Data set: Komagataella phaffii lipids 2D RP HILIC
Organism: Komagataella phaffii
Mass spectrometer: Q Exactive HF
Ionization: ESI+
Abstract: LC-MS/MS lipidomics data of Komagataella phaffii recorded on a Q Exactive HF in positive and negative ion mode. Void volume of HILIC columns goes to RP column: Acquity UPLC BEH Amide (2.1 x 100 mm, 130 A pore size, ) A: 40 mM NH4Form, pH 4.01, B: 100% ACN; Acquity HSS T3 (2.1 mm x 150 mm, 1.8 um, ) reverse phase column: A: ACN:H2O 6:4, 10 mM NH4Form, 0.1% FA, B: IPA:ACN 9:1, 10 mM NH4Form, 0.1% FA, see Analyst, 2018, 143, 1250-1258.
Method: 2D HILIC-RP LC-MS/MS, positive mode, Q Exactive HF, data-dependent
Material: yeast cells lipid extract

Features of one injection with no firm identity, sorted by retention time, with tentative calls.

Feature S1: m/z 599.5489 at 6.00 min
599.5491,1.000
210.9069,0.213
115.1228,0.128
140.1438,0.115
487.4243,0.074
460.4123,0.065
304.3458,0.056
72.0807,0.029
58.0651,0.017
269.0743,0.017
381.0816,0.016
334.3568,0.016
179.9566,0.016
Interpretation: Low-mass fragments fit 140.1438 C9H18N+, 115.1228 C6H15N2+, 72.0807 C4H10N+, 58.0651 C3H8N+.

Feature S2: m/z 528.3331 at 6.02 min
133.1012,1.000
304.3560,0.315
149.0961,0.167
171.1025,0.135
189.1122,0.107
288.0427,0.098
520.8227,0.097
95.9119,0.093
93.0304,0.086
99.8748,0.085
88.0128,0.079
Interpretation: Low-mass fragments fit 171.1025 C9H15O3+, 149.0961 C10H13O+, 133.1012 C10H13+.

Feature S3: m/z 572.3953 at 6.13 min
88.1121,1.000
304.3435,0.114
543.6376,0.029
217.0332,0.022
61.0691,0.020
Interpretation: Low-mass fragments fit 88.1121 C5H14N+. Formula candidates: C34H54NO6+ (score 0.45, explains 56%).

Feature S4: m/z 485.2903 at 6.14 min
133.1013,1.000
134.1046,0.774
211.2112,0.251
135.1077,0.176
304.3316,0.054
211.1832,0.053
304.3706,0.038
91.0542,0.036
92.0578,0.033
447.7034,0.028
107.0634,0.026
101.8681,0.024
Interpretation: Tentative composition C29H41O6+. This ion alone may not settle the call. Much of the strong signal is not assigned to this ion.

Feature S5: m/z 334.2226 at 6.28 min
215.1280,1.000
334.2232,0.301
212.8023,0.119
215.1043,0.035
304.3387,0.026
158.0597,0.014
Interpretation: Formula candidates: C16H32NO6+ (score 0.53, explains 62%).

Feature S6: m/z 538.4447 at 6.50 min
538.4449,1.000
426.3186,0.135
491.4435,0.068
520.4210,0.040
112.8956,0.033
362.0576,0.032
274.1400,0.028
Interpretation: Tentative composition C30H61NNaO5+.

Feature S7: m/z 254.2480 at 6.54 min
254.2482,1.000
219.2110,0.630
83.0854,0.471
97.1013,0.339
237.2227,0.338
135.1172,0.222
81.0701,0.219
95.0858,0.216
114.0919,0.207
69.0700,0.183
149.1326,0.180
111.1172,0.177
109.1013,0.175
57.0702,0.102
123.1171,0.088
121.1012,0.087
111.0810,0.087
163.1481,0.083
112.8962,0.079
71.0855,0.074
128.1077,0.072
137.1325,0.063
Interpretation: Ion C16H32NO+, likely [M+H]+ of C16H31NO; structure open. Class: Fatty Acyls. Estimated probability 0.74.
Assigned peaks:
- 57.0702 = C4H9+
- 69.0700 = C5H9+
- 71.0855 = C5H11+
- 81.0701 = C6H9+
- 83.0854 = C6H11+
- 95.0858 = C7H11+
- 97.1013 = C7H13+
- 109.1013 = C8H13+
- 111.0810 = C7H11O+
- 111.1172 = C8H15+
- 114.0919 = C6H12NO+
- 121.1012 = C9H13+
- 123.1171 = C9H15+
- 128.1077 = C7H14NO+
- 135.1172 = C10H15+
- 137.1325 = C10H17+
- 219.2110 = C16H27+ (H2O + NH3 lost)
- 254.2482 = C16H32NO+ (precursor)

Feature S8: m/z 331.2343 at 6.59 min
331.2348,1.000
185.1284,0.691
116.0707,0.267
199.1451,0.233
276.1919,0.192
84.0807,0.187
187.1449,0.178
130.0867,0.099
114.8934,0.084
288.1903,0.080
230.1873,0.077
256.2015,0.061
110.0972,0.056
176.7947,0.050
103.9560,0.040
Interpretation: Tentative composition C15H31N4O4+. Estimated probability 0.59.
Assigned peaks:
- 84.0807 = C5H10N+
- 110.0972 = C7H12N+
- 116.0707 = C5H10NO2+
- 130.0867 = C6H12NO2+
- 185.1284 = C9H17N2O2+
- 187.1449 = C9H19N2O2+
- 199.1451 = C10H19N2O2+
- 230.1873 = C11H24N3O2+
- 256.2015 = C13H26N3O2+ (C2H5NO2 lost)
- 276.1919 = C12H26N3O4+ (C3H5N lost)
- 331.2348 = C15H31N4O4+ (precursor)

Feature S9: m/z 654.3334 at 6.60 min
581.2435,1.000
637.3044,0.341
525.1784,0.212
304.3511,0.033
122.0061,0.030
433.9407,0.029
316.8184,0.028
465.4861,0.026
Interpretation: Tentative composition C33H54NO8P2+. Estimated probability 0.58.
Assigned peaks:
- 525.1784 = C25H35O8P2+
- 581.2435 = C29H43O8P2+ (C4H11N lost)
- 637.3044 = C33H51O8P2+ (NH3 lost)
Candidates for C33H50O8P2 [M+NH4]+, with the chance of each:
- 33% CC(C)(C)c1ccc(OP2(=O)OCC3(CO2)COP(=O)(Oc2ccc(C(C)(C)C)cc2C(C)(C)C)OC3)c(C(C)(C)C)c1
- 67% something else

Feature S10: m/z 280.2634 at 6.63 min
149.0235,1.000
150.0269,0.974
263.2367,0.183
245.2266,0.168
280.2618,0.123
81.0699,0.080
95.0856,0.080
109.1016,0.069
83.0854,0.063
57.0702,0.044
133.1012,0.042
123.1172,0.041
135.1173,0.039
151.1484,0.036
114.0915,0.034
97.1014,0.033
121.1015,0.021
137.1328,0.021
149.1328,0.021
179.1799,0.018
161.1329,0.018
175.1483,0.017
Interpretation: Tentative composition C18H34NO+. Much of the strong signal is not assigned to this ion.

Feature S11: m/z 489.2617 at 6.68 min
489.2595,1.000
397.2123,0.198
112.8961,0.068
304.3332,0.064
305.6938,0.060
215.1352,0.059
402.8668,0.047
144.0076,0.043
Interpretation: Composition C29H38NaO5+; not identified further. This ion alone may not settle the call.

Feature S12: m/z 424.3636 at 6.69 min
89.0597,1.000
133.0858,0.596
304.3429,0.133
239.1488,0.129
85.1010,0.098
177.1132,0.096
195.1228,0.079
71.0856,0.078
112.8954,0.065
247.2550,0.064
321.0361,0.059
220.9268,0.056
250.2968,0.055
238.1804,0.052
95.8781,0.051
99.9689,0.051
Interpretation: [M+NH4]+ of C22H46O6; a weak lead is Laureth-5, CCCCCCCCCCCCOCCOCCOCCOCCOCCO or something close to it. Class: Organooxygen compounds. Estimated probability 0.66.
Assigned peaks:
- 71.0856 = C5H11+
- 85.1010 = C6H13+
- 195.1228 = C8H19O5+
- 239.1488 = C10H23O6+
Candidates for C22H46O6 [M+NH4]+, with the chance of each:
- 66% Laureth-5, CCCCCCCCCCCCOCCOCCOCCOCCOCCO
- 6% CCCCCCCCCCC(C)OCCOCCOCCOCCOCCO
- 28% something else

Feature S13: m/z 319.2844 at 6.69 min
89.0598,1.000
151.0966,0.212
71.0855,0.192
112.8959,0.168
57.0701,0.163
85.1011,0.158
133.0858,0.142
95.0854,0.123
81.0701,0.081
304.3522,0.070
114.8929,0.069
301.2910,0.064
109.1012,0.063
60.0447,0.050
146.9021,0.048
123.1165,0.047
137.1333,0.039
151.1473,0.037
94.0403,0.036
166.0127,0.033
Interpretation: Ion C18H39O4+, likely [M+H]+ of C18H38O4; structure open. Class: Organooxygen compounds. Estimated probability 0.94.
Assigned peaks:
- 57.0701 = C4H9+
- 71.0855 = C5H11+
- 81.0701 = C6H9+
- 85.1011 = C6H13+
- 95.0854 = C7H11+
- 109.1012 = C8H13+
- 123.1165 = C9H15+
- 151.0966 = C6H15O4+
Candidates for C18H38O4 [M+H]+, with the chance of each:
- 30% Triethylene Glycol Monododecyl Ether, CCCCCCCCCCCCOCCOCCOCCO
- 70% something else

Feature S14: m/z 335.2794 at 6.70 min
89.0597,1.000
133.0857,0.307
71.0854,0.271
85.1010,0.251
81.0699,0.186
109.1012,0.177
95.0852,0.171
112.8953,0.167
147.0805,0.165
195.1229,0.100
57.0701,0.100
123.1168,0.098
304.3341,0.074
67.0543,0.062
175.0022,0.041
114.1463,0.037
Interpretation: [M+H]+ of C18H38O5; a weak lead is 2-[2-[2-(2-decoxyethoxy)ethoxy]ethoxy]ethanol, CCCCCCCCCCOCCOCCOCCOCCO or something close to it. Class: Organooxygen compounds. Estimated probability 0.52.
Assigned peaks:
- 57.0701 = C4H9+
- 67.0543 = C5H7+
- 71.0854 = C5H11+
- 81.0699 = C6H9+
- 85.1010 = C6H13+
- 95.0852 = C7H11+
- 109.1012 = C8H13+
- 123.1168 = C9H15+
- 195.1229 = C8H19O5+
Candidates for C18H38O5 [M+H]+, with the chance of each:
- 38% 2-[2-[2-(2-decoxyethoxy)ethoxy]ethoxy]ethanol, CCCCCCCCCCOCCOCCOCCOCCO
- 62% something else

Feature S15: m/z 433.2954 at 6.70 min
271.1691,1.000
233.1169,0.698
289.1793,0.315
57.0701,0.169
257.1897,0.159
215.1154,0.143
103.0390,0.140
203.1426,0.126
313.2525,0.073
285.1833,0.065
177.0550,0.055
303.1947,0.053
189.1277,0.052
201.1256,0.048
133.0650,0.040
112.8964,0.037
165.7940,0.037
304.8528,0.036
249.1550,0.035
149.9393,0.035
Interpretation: Tentative composition C26H41O5+. Estimated probability 0.81.
Assigned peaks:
- 57.0701 = C4H9+
- 103.0390 = C4H7O3+
- 133.0650 = C9H9O+
- 177.0550 = C10H9O3+
- 189.1277 = C13H17O+
- 203.1426 = C14H19O+
- 233.1169 = C14H17O3+
- 257.1897 = C18H25O+
- 271.1691 = C18H23O2+
- 289.1793 = C18H25O3+
- 303.1947 = C19H27O3+
- 313.2525 = C22H33O+

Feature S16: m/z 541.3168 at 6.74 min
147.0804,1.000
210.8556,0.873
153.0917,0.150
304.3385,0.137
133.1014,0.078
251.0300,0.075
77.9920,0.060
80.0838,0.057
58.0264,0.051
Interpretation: Tentatively Ciclesonide, CC(C)C(=O)OCC(=O)C12OC(C3CCCCC3)OC1CC1C3CCC4=CC(=O)C=CC4(C)C3C(O)CC12C (C32H44O7, [M+H]+). Estimated probability 0.61.
Assigned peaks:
- 133.1014 = C10H13+
- 147.0804 = C10H11O+
- 153.0917 = C9H13O2+
Candidates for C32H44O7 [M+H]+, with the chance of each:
- 61% Ciclesonide, CC(C)C(=O)OCC(=O)C12OC(C3CCCCC3)OC1CC1C3CCC4=CC(=O)C=CC4(C)C3C(O)CC12C
- 39% something else

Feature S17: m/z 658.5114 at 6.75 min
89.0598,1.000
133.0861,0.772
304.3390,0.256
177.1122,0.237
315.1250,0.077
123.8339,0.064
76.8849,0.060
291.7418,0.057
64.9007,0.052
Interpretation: Ion C33H72NO11+, likely [M+NH4]+ of C33H68O11; structure open. Class: Organooxygen compounds. Estimated probability 0.76.
Assigned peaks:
- 89.0598 = C4H9O2+
- 133.0861 = C6H13O3+
- 177.1122 = C8H17O4+
Candidates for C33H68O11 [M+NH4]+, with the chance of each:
- 22% C13-Alcohol-10-ethoxylate, CCCCCCCCCCCCCOCCOCCOCCOCCOCCOCCOCCOCCOCCOCCO
- 20% CCCCCCCCCCCC(C)OCCOCCOCCOCCOCCOCCOCCOCCOCCOCCO
- 5% CC(C)CCCCCCCCCCOCCOCCOCCOCCOCCOCCOCCOCCOCCOCCO
- 53% something else

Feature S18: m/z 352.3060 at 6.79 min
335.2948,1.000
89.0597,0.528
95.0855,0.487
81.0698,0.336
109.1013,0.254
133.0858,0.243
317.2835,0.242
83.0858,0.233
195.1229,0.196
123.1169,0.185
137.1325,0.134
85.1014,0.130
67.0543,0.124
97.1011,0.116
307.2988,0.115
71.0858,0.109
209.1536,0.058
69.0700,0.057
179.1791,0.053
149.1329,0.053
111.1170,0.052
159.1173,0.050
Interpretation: Tentative composition C18H42NO5+. This ion alone may not settle the call. Estimated probability 0.73.
Assigned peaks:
- 67.0543 = C5H7+
- 69.0700 = C5H9+
- 71.0858 = C5H11+
- 81.0698 = C6H9+
- 83.0858 = C6H11+
- 85.1014 = C6H13+
- 95.0855 = C7H11+
- 97.1011 = C7H13+
- 109.1013 = C8H13+
- 111.1170 = C8H15+
- 123.1169 = C9H15+
- 137.1325 = C10H17+
- 149.1329 = C11H17+
- 159.1173 = C12H15+
- 179.1791 = C13H23+
- 195.1229 = C8H19O5+

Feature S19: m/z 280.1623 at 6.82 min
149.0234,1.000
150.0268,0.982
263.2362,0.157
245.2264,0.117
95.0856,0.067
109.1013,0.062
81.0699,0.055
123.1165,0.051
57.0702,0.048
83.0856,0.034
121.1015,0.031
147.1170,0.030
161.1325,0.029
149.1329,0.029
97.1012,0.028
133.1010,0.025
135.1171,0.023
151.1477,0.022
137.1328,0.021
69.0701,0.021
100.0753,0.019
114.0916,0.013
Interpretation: Low-mass fragments fit 123.1165 C9H15+, 109.1013 C8H13+, 95.0856 C7H11+, 81.0699 C6H9+.

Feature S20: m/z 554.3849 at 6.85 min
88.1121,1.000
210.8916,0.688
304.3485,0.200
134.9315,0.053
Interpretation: Tentative composition C34H52NO5+. This ion alone may not settle the call. Estimated probability 0.52.
Assigned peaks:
- 88.1121 = C5H14N+

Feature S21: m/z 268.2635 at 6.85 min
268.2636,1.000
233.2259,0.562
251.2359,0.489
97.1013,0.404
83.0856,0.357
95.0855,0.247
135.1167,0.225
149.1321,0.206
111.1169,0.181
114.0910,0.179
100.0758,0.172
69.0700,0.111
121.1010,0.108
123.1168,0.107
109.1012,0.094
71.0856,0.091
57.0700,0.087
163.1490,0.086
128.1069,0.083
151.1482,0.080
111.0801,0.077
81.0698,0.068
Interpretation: A weak lead: FA 17:1 amide, C17H33NO, [M+H]+. Estimated probability 0.54.
Assigned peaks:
- 57.0700 = C4H9+
- 69.0700 = C5H9+
- 71.0856 = C5H11+
- 81.0698 = C6H9+
- 83.0856 = C6H11+
- 95.0855 = C7H11+
- 97.1013 = C7H13+
- 100.0758 = C5H10NO+
- 109.1012 = C8H13+
- 111.0801 = C7H11O+
- 111.1169 = C8H15+
- 114.0910 = C6H12NO+
- 121.1010 = C9H13+
- 123.1168 = C9H15+
- 128.1069 = C7H14NO+
- 135.1167 = C10H15+
- 151.1482 = C11H19+
- 233.2259 = C17H29+ (H2O + NH3 lost)
- 251.2359 = C17H31O+ (NH3 lost)
- 268.2636 = C17H34NO+ (precursor)

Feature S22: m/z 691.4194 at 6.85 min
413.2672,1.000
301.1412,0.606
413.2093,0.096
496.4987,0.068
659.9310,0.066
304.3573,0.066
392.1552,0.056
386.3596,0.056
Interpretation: Tentative composition C40H60NaO8+. Estimated probability 0.80.
Assigned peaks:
- 301.1412 = C16H22NaO4+
- 413.2093 = C26H30NaO3+
